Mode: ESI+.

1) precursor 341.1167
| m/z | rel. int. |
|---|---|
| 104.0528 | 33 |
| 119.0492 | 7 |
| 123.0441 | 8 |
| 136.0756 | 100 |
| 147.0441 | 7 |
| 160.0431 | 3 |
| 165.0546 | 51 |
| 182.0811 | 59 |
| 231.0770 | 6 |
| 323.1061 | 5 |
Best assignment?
[M+H]+ of C15H20N2O5S; probably CSCCC(NC=O)C(=O)NC(Cc1ccc(O)cc1)C(=O)O or a near isomer.
Fragment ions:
- 104.0528 C4H10NS+
- 119.0492 C8H7O+
- 123.0441 C7H7O2+
- 136.0756 C8H10NO+
- 147.0441 C9H7O2+ loss of C6H14N2O3S
- 165.0546 C9H9O3+ loss of C6H12N2O2S
- 182.0811 C9H12NO3+ loss of C6H9NO2S
- 231.0770 C12H11N2O3+ loss of C3H10O2S
- 323.1061 C15H19N2O4S+ loss of H2O
Chance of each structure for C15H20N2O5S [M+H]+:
- CSCCC(NC=O)C(=O)NC(Cc1ccc(O)cc1)C(=O)O: 81%
- other: 19%

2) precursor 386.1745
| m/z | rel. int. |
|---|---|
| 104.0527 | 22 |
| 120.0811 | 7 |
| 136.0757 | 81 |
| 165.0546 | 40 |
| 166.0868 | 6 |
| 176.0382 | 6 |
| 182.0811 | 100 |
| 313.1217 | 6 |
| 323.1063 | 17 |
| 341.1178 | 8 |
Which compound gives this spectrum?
C17H28N3O5S+; most likely C17H27N3O5S as [M+H]+. No structure assigned.
Fragment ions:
- 104.0527 C4H10NS+
- 120.0811 C8H10N+
- 136.0757 C8H10NO+
- 165.0546 C9H9O3+
- 166.0868 C9H12NO2+
- 176.0382 C6H10NO3S+
- 182.0811 C9H12NO3+
- 313.1217 C14H21N2O4S+ loss of C3H7NO
- 323.1063 C15H19N2O4S+ loss of C2H9NO
- 341.1178 C15H21N2O5S+ loss of C2H7N

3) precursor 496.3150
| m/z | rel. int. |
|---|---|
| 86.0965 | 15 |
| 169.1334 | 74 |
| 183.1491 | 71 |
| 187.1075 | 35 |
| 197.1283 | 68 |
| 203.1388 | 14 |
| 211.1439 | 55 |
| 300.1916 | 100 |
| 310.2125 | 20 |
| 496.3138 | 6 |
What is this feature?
Small ions: 169.1334 C9H17N2O+, 86.0965 C5H12N+. Formula candidates: C27H43N3NaO4+, score 0.09. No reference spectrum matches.

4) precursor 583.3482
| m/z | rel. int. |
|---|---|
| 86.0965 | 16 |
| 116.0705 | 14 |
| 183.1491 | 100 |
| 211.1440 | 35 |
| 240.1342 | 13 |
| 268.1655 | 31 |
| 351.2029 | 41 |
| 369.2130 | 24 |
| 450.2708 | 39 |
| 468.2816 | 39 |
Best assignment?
Small ions: 116.0705 C5H10NO2+, 86.0965 C5H12N+. Commonly read as 86.0965 (leucine or isoleucine immonium), though other structures fit. No formula scored well. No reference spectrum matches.

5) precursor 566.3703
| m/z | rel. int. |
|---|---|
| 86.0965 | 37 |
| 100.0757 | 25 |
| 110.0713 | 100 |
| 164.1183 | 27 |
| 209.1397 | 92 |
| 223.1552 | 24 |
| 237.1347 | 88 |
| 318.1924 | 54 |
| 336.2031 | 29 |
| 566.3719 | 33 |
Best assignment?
Ion formula probably C32H48N5O4+.
Fragment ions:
- 86.0965 C5H12N+
- 100.0757 C5H10NO+
- 110.0713 C5H8N3+
- 164.1183 C9H14N3+
- 209.1397 C10H17N4O+
- 223.1552 C11H19N4O+
- 237.1347 C11H17N4O2+
- 318.1924 C16H24N5O2+
- 336.2031 C16H26N5O3+
- 566.3719 precursor

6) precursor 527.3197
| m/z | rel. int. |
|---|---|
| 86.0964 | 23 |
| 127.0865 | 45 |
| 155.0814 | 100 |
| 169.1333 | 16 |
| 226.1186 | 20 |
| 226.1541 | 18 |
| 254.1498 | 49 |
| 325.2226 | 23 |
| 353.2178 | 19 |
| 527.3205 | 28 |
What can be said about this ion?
Ion formula probably C24H43N6O7+. Another ion of the same compound would help confirm this.
Fragment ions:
- 86.0964 C5H12N+
- 127.0865 C6H11N2O+
- 155.0814 C7H11N2O2+
- 169.1333 C9H17N2O+
- 226.1186 C10H16N3O3+
- 226.1541 C11H20N3O2+
- 254.1498 C12H20N3O3+
- 353.2178 C17H29N4O4+ loss of C7H14N2O3
- 527.3205 precursor

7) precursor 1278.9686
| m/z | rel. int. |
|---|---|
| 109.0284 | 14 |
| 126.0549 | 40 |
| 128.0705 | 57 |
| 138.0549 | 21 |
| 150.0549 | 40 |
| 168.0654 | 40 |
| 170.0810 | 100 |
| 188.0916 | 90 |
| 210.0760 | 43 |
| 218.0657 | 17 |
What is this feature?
Small ions: 170.0810 C8H12NO3+, 168.0654 C8H10NO3+, 138.0549 C7H8NO2+, 128.0705 C6H10NO2+, 126.0549 C6H8NO2+, 109.0284 C6H5O2+. No formula scored well. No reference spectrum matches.

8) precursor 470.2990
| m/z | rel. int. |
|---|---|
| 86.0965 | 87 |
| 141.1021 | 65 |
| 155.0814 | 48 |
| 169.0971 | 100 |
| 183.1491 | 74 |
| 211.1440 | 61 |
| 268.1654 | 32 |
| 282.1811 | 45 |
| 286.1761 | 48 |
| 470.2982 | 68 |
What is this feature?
C22H40N5O6+; most likely C22H39N5O6 as [M+H]+. No structure assigned.
Fragment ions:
- 86.0965 C5H12N+
- 141.1021 C7H13N2O+
- 155.0814 C7H11N2O2+
- 169.0971 C8H13N2O2+
- 183.1491 C10H19N2O+
- 211.1440 C11H19N2O2+
- 268.1654 C13H22N3O3+
- 282.1811 C14H24N3O3+ loss of C8H16N2O3
- 286.1761 C13H24N3O4+ loss of C9H16N2O2
- 470.2982 precursor

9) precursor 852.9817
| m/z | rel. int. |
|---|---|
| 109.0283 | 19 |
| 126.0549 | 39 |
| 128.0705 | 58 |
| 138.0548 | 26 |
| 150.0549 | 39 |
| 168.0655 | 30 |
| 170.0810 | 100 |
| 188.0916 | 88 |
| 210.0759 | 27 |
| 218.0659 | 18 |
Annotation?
Small ions: 170.0810 C8H12NO3+, 168.0655 C8H10NO3+, 138.0548 C7H8NO2+, 128.0705 C6H10NO2+, 126.0549 C6H8NO2+, 109.0283 C6H5O2+. No formula scored well. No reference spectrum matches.

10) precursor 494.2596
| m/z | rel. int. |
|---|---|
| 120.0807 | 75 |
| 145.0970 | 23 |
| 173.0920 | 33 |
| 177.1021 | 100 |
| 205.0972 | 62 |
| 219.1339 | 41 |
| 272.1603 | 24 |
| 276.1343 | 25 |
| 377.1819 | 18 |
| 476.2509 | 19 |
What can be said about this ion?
C23H36N5O7+; most likely C23H35N5O7 as [M+H]+. No structure assigned.
Fragment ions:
- 120.0807 C8H10N+
- 145.0970 C6H13N2O2+
- 173.0920 C7H13N2O3+
- 177.1021 C10H13N2O+
- 205.0972 C11H13N2O2+
- 219.1339 C9H19N2O4+
- 272.1603 C12H22N3O4+
- 276.1343 C14H18N3O3+
- 377.1819 C18H25N4O5+ loss of C5H11NO2
- 476.2509 C23H34N5O6+ loss of H2O
Chance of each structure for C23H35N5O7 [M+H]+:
- CC(NC(=O)C(Cc1ccccc1)NC(=O)CN)C(=O)NC(C(=O)NC(C(=O)O)C(C)C)C(C)O (in silico): 15%
- other: 85%

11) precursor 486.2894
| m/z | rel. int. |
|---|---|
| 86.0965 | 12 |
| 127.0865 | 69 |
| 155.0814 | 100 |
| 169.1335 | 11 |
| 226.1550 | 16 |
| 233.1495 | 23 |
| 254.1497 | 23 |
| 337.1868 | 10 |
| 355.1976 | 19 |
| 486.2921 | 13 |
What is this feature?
C22H40N5O7+; most likely C22H39N5O7 as [M+H]+. No structure assigned.
Fragment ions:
- 86.0965 C5H12N+
- 127.0865 C6H11N2O+
- 155.0814 C7H11N2O2+
- 169.1335 C9H17N2O+
- 226.1550 C11H20N3O2+
- 233.1495 C10H21N2O4+
- 254.1497 C12H20N3O3+
- 337.1868 C16H25N4O4+ loss of C6H15NO3
- 355.1976 C16H27N4O5+ loss of C6H13NO2
- 486.2921 precursor

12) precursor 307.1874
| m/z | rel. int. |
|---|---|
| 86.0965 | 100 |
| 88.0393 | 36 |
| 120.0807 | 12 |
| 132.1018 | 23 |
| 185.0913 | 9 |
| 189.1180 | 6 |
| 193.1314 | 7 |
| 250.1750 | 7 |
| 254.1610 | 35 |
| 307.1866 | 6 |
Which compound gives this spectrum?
Small ions: 132.1018 C6H14NO2+, 120.0807 C8H10N+, 88.0393 C3H6NO2+, 86.0965 C5H12N+. Commonly read as 86.0965 (leucine or isoleucine immonium), though other structures fit. No formula scored well. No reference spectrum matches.

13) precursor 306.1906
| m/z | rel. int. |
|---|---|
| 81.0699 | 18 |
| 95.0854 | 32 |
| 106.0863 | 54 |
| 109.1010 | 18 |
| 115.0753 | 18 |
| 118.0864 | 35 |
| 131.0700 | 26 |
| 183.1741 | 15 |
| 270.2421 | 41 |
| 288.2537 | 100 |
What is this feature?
Ion formula probably C14H28NO6+. The call may need more than this one scan.
Fragment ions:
- 81.0699 C6H9+
- 95.0854 C7H11+
- 109.1010 C8H13+ loss of C6H15NO6
- 115.0753 C6H11O2+ loss of C8H17NO4
- 131.0700 C6H11O3+ loss of C8H17NO3
- 183.1741 C12H23O+ loss of C2H5NO5

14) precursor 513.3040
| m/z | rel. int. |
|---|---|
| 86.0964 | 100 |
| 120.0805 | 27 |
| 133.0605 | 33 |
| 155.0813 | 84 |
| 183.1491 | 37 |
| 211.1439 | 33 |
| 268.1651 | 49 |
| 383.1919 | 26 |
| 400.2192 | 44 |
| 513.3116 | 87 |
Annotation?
Small ions: 155.0813 C7H11N2O2+, 120.0805 C8H10N+, 86.0964 C5H12N+. Commonly read as 120.0805 (phenylalanine immonium), 86.0964 (leucine or isoleucine immonium), though other structures fit. Formula candidates: C23H41N6O7+, score 0.46. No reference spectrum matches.

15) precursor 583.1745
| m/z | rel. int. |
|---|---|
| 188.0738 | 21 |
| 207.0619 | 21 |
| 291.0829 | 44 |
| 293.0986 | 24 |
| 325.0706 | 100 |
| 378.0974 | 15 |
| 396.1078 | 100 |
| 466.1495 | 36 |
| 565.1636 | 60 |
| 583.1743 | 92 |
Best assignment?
Mass differences fit H2O to 565.1636. Formula candidates: C29H31N2O9S+, score 0.53. The first would be C29H30N2O9S as [M+H]+. If C29H31N2O9S+: peaks explained: 565.1636 C29H29N2O8S+, 466.1495 C25H24NO8+, 396.1078 C21H18NO7+, 378.0974 C21H16NO6+, 207.0619 C6H11N2O6+, 188.0738 C8H14NO2S+. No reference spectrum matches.

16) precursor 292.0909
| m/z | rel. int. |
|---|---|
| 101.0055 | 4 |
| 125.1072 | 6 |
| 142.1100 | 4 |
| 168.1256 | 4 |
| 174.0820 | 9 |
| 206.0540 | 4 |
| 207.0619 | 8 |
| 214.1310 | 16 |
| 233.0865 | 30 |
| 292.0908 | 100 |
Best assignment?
Small ions: 125.1072 C7H13N2+. No formula scored well. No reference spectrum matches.

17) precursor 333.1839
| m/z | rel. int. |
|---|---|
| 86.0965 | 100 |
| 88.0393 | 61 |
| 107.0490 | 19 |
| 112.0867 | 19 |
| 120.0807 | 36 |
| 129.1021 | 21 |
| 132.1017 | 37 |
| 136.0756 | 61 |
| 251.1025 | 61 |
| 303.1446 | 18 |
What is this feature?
Small ions: 132.1017 C6H14NO2+, 129.1021 C6H13N2O+, 120.0807 C8H10N+, 112.0867 C5H10N3+, 107.0490 C7H7O+, 88.0393 C3H6NO2+, 86.0965 C5H12N+. Commonly read as 120.0807 (phenylalanine immonium), 86.0965 (leucine or isoleucine immonium), though other structures fit. No formula scored well. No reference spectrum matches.

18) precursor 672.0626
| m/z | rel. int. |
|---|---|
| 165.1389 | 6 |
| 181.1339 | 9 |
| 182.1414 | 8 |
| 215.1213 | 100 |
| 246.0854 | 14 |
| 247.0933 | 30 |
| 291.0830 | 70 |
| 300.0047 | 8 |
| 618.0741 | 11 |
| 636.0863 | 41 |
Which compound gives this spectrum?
Mass differences fit HCl to 636.0863. Small ions: 165.1389 C10H17N2+. No formula scored well. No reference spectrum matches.

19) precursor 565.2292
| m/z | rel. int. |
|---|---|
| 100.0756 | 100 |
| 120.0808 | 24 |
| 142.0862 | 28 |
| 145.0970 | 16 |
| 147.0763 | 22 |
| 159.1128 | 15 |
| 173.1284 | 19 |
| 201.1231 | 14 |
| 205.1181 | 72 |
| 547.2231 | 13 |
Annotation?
Small ions: 173.1284 C8H17N2O2+, 159.1128 C7H15N2O2+, 147.0763 C5H11N2O3+, 145.0970 C6H13N2O2+, 142.0862 C7H12NO2+, 120.0808 C8H10N+, 100.0756 C5H10NO+. Commonly read as 120.0808 (phenylalanine immonium), though other structures fit. No formula scored well. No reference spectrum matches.

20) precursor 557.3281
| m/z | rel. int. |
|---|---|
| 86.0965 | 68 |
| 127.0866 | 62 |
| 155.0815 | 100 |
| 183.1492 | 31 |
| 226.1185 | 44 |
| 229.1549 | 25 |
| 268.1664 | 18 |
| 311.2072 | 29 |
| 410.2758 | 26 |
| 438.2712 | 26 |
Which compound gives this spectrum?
Small ions: 155.0815 C7H11N2O2+, 127.0866 C6H11N2O+, 86.0965 C5H12N+. Commonly read as 86.0965 (leucine or isoleucine immonium), though other structures fit. No formula scored well. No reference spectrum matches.

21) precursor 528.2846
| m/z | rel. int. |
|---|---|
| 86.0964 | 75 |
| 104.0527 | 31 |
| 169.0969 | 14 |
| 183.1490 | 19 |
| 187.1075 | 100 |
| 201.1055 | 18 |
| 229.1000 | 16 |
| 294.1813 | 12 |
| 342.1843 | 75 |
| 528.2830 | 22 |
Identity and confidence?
Small ions: 169.0969 C8H13N2O2+, 86.0964 C5H12N+. Commonly read as 86.0964 (leucine or isoleucine immonium), though other structures fit. No formula scored well. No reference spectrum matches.

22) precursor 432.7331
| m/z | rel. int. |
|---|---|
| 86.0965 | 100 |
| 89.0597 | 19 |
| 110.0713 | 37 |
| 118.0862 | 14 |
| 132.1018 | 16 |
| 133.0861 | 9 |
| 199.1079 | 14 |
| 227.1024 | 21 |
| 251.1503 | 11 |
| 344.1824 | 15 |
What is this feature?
Small ions: 133.0861 C6H13O3+, 132.1018 C6H14NO2+, 118.0862 C5H12NO2+, 110.0713 C5H8N3+, 89.0597 C4H9O2+, 86.0965 C5H12N+. Commonly read as 110.0713 (histidine immonium), 89.0597 (polyethylene glycol unit), 86.0965 (leucine or isoleucine immonium), though other structures fit. No formula scored well. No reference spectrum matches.

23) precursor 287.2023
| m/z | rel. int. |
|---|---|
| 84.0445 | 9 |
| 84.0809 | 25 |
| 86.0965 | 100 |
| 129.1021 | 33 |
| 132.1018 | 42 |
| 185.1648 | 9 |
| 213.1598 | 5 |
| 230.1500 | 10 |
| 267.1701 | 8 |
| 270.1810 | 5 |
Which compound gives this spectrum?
Small ions: 86.0965 C5H12N+, 84.0809 C5H10N+, 84.0445 C4H6NO+. Commonly read as 86.0965 (leucine or isoleucine immonium), 84.0809 (lysine or pipecolate immonium), though other structures fit. No formula scored well. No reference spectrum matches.

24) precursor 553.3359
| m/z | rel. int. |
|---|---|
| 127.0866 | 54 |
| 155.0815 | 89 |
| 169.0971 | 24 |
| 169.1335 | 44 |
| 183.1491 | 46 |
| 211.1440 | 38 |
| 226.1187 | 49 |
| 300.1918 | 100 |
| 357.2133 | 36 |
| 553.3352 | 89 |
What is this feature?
Small ions: 169.1335 C9H17N2O+, 169.0971 C8H13N2O2+, 155.0815 C7H11N2O2+, 127.0866 C6H11N2O+. Formula candidates: C26H45N6O7+, score 0.11. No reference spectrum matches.

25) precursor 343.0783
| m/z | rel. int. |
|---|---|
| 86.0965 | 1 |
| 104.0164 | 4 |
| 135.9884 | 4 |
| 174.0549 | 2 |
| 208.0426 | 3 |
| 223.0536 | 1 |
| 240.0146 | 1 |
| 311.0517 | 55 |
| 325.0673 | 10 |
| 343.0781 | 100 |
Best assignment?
C14H19N2O4S2+; most likely C14H18N2O4S2 as [M+H]+. No structure assigned.
Fragment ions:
- 104.0164 C3H6NOS+
- 135.9884 C3H6NOS2+
- 208.0426 C10H10NO2S+ loss of C4H9NO2S
- 311.0517 C13H15N2O3S2+ loss of CH4O
- 325.0673 C14H17N2O3S2+ loss of H2O
- 343.0781 precursor

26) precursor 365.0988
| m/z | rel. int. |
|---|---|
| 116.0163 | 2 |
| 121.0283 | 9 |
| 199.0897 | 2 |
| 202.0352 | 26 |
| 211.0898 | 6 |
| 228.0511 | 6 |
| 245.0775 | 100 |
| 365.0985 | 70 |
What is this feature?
Formula candidates: C17H21N2O3S2+, score 0.87. The first would be C17H20N2O3S2 as [M+H]+. If C17H21N2O3S2+: main product ions: 245.0775 C10H17N2OS2+, 228.0511 C10H14NOS2+, 211.0898 C10H15N2OS+, 202.0352 C8H12NOS2+, 121.0283 C7H5O2+. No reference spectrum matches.

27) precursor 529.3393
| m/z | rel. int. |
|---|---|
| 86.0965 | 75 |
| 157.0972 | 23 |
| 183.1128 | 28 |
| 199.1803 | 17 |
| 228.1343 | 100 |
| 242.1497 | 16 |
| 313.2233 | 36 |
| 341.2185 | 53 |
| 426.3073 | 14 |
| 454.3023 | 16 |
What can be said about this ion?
Small ions: 157.0972 C7H13N2O2+, 86.0965 C5H12N+. Commonly read as 86.0965 (leucine or isoleucine immonium), though other structures fit. Formula candidates: C29H45N4O5+, score 0.11. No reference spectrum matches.

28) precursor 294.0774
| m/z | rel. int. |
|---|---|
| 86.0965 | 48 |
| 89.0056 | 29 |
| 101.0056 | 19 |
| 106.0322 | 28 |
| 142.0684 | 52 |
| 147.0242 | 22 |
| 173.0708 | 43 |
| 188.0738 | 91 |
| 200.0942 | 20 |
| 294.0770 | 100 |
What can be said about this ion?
Small ions: 86.0965 C5H12N+. Commonly read as 86.0965 (leucine or isoleucine immonium), though other structures fit. No formula scored well. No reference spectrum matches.

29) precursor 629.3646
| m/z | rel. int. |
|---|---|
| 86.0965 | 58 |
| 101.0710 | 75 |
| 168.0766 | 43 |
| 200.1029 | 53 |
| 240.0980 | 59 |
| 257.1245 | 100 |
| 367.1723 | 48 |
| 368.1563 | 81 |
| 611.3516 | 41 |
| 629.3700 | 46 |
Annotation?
Mass differences fit H2O to 611.3516. Small ions: 168.0766 C7H10N3O2+, 101.0710 C4H9N2O+, 86.0965 C5H12N+. Commonly read as 86.0965 (leucine or isoleucine immonium), though other structures fit. No formula scored well. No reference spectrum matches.

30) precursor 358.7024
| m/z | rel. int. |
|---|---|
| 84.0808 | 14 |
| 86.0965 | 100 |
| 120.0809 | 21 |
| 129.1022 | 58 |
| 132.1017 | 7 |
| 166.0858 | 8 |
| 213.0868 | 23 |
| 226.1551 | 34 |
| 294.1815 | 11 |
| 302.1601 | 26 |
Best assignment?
Small ions: 132.1017 C6H14NO2+, 129.1022 C6H13N2O+, 120.0809 C8H10N+, 86.0965 C5H12N+, 84.0808 C5H10N+. Commonly read as 120.0809 (phenylalanine immonium), 86.0965 (leucine or isoleucine immonium), though other structures fit. No formula scored well. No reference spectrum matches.

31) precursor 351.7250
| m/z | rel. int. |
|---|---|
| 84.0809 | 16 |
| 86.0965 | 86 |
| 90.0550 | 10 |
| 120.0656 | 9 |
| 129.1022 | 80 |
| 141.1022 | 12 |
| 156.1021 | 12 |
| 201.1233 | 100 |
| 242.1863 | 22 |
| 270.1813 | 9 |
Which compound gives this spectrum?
Small ions: 141.1022 C7H13N2O+, 129.1022 C6H13N2O+, 120.0656 C4H10NO3+, 90.0550 C3H8NO2+, 86.0965 C5H12N+, 84.0809 C5H10N+. Commonly read as 86.0965 (leucine or isoleucine immonium), 84.0809 (lysine or pipecolate immonium), though other structures fit. No formula scored well. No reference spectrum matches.

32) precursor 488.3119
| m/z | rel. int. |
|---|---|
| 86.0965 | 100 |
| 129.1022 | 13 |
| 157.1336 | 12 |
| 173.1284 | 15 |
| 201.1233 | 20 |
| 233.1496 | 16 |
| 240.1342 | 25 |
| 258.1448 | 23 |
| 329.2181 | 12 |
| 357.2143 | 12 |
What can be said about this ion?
Formula candidates: C27H42N3O5+, score 0.83. The first would be C27H41N3O5 as [M+H]+. If C27H42N3O5+: assigned ions: 258.1448 C11H20N3O4+, 240.1342 C11H18N3O3+, 233.1496 C10H21N2O4+, 201.1233 C9H17N2O3+, 173.1284 C8H17N2O2+, 157.1336 C8H17N2O+, 129.1022 C6H13N2O+, 86.0965 C5H12N+. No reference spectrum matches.

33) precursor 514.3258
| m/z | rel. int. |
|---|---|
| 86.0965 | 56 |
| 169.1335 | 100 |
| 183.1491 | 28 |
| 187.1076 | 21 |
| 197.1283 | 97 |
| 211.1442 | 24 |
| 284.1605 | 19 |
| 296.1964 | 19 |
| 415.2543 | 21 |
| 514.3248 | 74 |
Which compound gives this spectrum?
Small ions: 169.1335 C9H17N2O+, 86.0965 C5H12N+. Commonly read as 86.0965 (leucine or isoleucine immonium), though other structures fit. Formula candidates: C29H44N3O5+, score 0.13; C24H44N5O7+, score 0.08. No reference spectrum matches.

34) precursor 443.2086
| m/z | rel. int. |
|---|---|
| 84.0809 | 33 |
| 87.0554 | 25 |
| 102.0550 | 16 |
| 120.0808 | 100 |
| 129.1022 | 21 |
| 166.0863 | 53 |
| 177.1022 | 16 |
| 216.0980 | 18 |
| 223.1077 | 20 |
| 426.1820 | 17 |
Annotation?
Mass differences fit NH3 to 426.1820. Small ions: 129.1022 C6H13N2O+, 120.0808 C8H10N+, 102.0550 C4H8NO2+, 87.0554 C3H7N2O+, 84.0809 C5H10N+. Commonly read as 120.0808 (phenylalanine immonium), 84.0809 (lysine or pipecolate immonium), though other structures fit. Formula candidates: C18H31N6O5S+, score 0.18; C21H32N4NaO3S+, score 0.12. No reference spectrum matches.
